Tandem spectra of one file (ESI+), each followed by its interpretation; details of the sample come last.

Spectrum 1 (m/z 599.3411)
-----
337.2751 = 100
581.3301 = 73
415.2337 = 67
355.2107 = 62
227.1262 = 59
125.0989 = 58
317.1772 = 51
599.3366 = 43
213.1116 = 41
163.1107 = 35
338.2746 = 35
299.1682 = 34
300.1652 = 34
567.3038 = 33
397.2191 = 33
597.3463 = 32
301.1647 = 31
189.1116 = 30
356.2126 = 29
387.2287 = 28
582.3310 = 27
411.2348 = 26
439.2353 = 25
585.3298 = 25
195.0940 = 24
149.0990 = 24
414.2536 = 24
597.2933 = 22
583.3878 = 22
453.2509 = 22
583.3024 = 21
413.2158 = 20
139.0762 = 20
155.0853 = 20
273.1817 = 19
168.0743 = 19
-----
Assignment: Precursor loses H2O to 581.3301. By mass alone: 155.0853 C12H11+, 139.0762 C8H11O2+. Formula: undetermined. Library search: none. Retention time: 340 s.

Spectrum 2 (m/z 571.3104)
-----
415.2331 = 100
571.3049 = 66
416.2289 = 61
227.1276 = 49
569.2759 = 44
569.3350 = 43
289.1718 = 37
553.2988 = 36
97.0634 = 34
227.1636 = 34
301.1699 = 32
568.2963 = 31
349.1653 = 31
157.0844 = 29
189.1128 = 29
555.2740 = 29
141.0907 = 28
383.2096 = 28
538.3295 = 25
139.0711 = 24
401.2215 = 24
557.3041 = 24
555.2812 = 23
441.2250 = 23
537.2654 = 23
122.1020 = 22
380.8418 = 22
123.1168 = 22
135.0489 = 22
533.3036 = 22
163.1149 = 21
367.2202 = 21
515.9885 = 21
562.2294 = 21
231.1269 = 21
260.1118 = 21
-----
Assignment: Precursor loses H2O to 553.2988. By mass alone: 123.1168 C9H15+. Formula: undetermined. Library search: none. Retention time: 302 s.

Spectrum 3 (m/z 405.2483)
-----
387.2390 = 100 "C20H35O7+ (H2O lost)"
245.1383 = 38 "C12H21O5+"
388.2418 = 29
369.2244 = 18
227.1277 = 17 "C12H19O4+"
217.1437 = 16 "C11H21O4+"
125.0959 = 13 "C8H13O+"
171.1016 = 13 "C9H15O3+"
189.1113 = 11 "C9H17O4+"
97.1007 = 7 "C7H13+"
370.2304 = 7
389.2419 = 6
107.0848 = 6 "C8H11+"
246.1416 = 5
-----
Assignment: Ion formula probably C20H37O8+. Retention time: 274 s.

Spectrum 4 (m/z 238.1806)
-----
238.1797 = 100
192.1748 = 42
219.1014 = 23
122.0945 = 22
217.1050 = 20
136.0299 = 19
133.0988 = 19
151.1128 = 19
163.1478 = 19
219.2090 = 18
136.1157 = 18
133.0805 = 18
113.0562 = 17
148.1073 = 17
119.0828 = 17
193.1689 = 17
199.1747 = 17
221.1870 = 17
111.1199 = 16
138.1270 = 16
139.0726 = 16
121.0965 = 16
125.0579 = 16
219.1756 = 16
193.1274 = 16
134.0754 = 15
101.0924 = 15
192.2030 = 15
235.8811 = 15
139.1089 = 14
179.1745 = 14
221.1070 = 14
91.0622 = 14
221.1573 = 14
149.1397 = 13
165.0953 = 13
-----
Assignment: The ion is C14H24NO2+. Some main peaks are unassigned, so the spectrum may be mixed. Retention time: 368 s.

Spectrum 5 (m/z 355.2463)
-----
337.2388 = 100 "C20H33O4+ (H2O lost)"
319.2289 = 83 "C20H31O3+ (2 H2O lost)"
301.2159 = 34 "C20H29O2+ (3 H2O lost)"
291.2319 = 30 "C19H31O2+ (CH2O2 + H2O lost)"
139.0746 = 27 "C8H11O2+"
302.2195 = 26
97.0996 = 24
313.1895 = 21
121.1028 = 18
338.2394 = 18
105.0685 = 17
167.1042 = 17
319.1873 = 17
135.1203 = 17
353.2607 = 16
151.1152 = 15
321.2462 = 14
111.1170 = 13 "C8H15+"
331.1959 = 13
273.2189 = 13
215.1439 = 11
307.2290 = 11
135.0948 = 11
111.0842 = 10
109.1010 = 10 "C8H13+"
123.1124 = 10
170.0933 = 10
193.1224 = 10 "C12H17O2+"
196.1396 = 10
145.1009 = 10 "C11H13+"
167.1478 = 10
131.0882 = 10
137.0939 = 10
143.1295 = 10
181.1139 = 10
184.1152 = 10
-----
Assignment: Ion formula probably C20H35O5+. Retention time: 340 s.

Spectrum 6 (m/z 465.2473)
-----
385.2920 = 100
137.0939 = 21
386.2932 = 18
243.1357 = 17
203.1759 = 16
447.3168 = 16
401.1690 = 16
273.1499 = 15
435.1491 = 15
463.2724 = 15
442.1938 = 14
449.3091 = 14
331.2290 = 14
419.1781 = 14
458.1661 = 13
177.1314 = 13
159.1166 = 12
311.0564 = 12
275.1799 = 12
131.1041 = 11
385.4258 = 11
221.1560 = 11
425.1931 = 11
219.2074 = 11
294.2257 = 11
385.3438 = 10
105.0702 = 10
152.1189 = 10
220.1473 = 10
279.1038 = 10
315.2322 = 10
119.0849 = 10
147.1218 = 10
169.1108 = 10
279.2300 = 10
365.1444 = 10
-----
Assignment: Precursor loses SO3 to 385.2920. By mass alone: 159.1166 C12H15+, 119.0849 C9H11+, 105.0702 C8H9+. Formula: undetermined. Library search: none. Retention time: 369 s.

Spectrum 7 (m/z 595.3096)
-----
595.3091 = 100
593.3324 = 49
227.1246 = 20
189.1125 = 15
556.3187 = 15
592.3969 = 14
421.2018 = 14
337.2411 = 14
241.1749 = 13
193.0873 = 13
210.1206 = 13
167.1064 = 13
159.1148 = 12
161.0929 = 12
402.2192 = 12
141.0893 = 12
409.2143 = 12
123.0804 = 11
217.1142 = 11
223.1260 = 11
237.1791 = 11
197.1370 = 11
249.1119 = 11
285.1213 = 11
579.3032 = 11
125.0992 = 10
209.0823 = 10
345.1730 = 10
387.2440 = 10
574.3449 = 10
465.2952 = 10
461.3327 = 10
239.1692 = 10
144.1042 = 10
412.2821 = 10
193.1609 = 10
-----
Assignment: Formula: undetermined. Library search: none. Retention time: 323 s.

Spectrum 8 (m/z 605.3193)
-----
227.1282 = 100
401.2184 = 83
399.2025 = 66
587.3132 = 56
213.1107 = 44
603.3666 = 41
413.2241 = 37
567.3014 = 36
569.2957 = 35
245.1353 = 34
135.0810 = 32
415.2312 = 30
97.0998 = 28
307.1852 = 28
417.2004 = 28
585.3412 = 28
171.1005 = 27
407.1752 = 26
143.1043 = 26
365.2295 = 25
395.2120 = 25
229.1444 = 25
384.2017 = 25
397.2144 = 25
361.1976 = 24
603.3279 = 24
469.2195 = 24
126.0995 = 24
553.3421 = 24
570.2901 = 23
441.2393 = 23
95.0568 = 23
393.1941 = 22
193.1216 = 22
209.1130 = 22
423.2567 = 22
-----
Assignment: Precursor loses 2 H2O to 569.2957. By mass alone: 135.0810 C9H11O+. Formula: undetermined. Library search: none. Retention time: 296 s.

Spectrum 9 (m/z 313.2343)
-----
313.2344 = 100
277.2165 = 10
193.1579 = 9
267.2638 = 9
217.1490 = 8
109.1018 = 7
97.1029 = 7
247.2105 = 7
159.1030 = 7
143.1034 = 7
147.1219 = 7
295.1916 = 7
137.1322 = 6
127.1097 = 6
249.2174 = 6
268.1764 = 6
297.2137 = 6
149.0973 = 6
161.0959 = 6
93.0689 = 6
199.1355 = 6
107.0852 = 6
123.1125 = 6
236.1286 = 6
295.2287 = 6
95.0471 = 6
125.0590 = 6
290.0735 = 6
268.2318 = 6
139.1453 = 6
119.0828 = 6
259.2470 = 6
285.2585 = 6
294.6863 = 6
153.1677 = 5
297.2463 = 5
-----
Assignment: Ion formula probably C16H34NaO4+. This ion alone may not settle the call. Retention time: 382 s.

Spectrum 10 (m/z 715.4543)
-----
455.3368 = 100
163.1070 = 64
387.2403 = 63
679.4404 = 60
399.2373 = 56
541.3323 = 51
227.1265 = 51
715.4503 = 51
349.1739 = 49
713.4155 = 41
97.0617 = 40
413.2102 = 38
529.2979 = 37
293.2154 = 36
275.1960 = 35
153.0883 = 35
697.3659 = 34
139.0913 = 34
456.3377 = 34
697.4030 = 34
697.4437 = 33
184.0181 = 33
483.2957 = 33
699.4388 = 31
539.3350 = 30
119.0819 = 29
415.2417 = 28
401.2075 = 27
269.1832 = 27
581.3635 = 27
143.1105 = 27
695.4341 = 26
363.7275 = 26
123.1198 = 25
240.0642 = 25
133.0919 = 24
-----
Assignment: Precursor loses H2O to 697.4437. By mass alone: 163.1070 C6H15N2O3+. Formula: undetermined. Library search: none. Retention time: 371 s.

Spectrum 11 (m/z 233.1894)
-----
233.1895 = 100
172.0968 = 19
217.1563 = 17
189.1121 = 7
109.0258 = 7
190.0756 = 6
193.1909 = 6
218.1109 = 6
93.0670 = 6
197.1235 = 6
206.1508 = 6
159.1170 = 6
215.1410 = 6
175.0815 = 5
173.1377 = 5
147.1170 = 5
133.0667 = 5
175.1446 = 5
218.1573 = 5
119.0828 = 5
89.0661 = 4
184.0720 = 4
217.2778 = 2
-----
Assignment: By mass alone: 159.1170 C12H15+, 147.1170 C11H15+. Formula: undetermined. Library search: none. Retention time: 349 s.

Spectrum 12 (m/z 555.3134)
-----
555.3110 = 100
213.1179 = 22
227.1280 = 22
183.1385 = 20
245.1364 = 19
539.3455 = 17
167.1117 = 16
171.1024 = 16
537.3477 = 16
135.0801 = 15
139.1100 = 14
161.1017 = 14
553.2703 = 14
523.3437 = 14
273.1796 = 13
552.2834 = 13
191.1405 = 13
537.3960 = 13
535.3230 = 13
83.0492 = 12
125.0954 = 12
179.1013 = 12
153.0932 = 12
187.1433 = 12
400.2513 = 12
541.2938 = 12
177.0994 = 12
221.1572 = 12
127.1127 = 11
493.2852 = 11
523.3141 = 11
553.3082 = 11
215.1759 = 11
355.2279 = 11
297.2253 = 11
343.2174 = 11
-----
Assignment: Ion formula probably C27H48NaO10+. This ion alone may not settle the call. Retention time: 314 s.

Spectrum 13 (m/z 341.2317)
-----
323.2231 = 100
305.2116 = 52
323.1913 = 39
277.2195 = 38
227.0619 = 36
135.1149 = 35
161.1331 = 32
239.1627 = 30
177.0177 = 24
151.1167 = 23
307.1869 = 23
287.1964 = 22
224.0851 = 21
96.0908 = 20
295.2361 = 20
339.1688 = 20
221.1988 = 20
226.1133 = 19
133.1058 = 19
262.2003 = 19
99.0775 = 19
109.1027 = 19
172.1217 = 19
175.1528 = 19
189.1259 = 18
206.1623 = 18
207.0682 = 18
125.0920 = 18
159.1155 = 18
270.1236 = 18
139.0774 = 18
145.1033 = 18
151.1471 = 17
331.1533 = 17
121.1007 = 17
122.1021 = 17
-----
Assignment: Ion formula probably C19H33O5+. Some main peaks are unassigned, so the spectrum may be mixed. Retention time: 325 s.

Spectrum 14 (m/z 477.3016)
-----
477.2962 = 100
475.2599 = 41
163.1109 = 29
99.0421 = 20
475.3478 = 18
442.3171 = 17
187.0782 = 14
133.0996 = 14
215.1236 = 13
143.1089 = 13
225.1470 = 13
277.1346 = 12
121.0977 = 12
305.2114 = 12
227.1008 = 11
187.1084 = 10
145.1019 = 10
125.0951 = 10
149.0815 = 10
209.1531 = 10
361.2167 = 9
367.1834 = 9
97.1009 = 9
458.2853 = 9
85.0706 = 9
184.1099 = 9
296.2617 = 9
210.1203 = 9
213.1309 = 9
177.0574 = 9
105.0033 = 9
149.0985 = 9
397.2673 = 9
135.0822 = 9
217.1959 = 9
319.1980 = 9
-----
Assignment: By mass alone: 145.1019 C11H13+, 97.1009 C7H13+. Formula: undetermined. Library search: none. Retention time: 293 s.

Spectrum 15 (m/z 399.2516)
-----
299.1602 = 100 "C12H28O6P+"
399.2495 = 89 "precursor"
199.0729 = 59 "C6H16O5P+"
300.1653 = 25
361.2719 = 20
143.0117 = 14
380.2860 = 14
384.2681 = 12
102.0944 = 12
101.0946 = 11
226.0956 = 11
125.0614 = 11
334.2285 = 11
382.3337 = 11
255.2234 = 11
379.2729 = 11
296.6865 = 10
397.3549 = 10
379.2589 = 10
115.0777 = 10
298.3049 = 9
218.1229 = 9
243.0994 = 9 "C8H20O6P+"
227.1370 = 9
95.0862 = 8 "C7H11+"
201.1636 = 8 "C15H21+"
396.9587 = 8
155.1153 = 8
187.1573 = 8
394.9807 = 8
163.1117 = 8 "C11H15O+"
144.0612 = 8
149.1351 = 8
301.1720 = 8
127.0389 = 8 "C6H7O3+"
193.1526 = 8
-----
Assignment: Tentatively Tri(butoxyethyl)phosphate, CCCCOCCOP(=O)(OCCOCCCC)OCCOCCCC or a related isomer (C18H39O7P, [M+H]+). Likely class: Organic phosphoric acids and derivatives. Retention time: 389 s.
Possible structures for C18H39O7P [M+H]+ (probability): 0.64 Tri(butoxyethyl)phosphate, CCCCOCCOP(=O)(OCCOCCCC)OCCOCCCC | 0.05 tris[1-(2-methylpropoxy)ethyl] phosphate, CC(C)COC(C)OP(=O)(OC(C)OCC(C)C)OC(C)OCC(C)C | 0.31 none of these

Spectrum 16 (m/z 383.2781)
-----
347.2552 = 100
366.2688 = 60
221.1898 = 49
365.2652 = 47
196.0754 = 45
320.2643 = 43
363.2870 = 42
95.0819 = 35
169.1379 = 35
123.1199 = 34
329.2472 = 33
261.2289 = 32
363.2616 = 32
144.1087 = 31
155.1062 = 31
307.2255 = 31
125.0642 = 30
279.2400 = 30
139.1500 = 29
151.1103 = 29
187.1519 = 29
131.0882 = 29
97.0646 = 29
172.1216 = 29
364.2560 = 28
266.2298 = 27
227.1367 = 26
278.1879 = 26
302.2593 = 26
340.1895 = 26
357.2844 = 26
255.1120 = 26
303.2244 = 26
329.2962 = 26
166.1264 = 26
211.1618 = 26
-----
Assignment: Ion formula probably C22H39O5+. This scan alone may not settle the call. Some main peaks are unassigned, so the spectrum may be mixed. Retention time: 370 s.

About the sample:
Listed for the study as a whole: Homo sapiens, environmental samples
Instrument: maXis
Preparation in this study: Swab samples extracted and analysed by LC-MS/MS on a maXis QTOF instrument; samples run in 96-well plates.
Material: house floor surface
Study: Amazon skin and environmental samples
